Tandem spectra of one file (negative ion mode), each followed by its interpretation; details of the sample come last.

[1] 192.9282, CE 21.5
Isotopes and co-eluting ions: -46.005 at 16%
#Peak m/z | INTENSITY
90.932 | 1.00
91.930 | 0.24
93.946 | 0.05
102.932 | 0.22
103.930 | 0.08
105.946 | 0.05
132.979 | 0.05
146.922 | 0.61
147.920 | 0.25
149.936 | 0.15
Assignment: Reads as inorganic or metal-containing ion. It comes off at 426 s.

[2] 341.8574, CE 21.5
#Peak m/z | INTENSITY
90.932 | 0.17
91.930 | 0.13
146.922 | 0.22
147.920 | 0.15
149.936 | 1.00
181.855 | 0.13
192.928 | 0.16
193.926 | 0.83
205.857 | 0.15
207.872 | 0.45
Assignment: Reads as inorganic or metal-containing ion. It comes off at 427 s.

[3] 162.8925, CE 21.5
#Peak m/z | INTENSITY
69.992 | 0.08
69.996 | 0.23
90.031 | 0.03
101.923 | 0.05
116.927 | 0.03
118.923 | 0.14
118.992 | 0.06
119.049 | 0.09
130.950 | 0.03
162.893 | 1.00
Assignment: Reads as inorganic or metal-containing ion. This scan alone may not settle the call. The spectrum may be mixed. It comes off at 427 s.

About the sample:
Sample origin: Solanum lycopersicum
MS platform: Thermo Q Exactive Plus Orbitrap
Preparation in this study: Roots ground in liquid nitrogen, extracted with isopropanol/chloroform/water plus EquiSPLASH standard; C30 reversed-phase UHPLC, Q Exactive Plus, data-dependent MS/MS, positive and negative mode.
Sample: strain: Moneymaker; method: C30 reversed phase, negative mode; extract: isopropanol/chloroform/methanol lipid extraction; material: roots; treatment: control (no waterlogging)
Data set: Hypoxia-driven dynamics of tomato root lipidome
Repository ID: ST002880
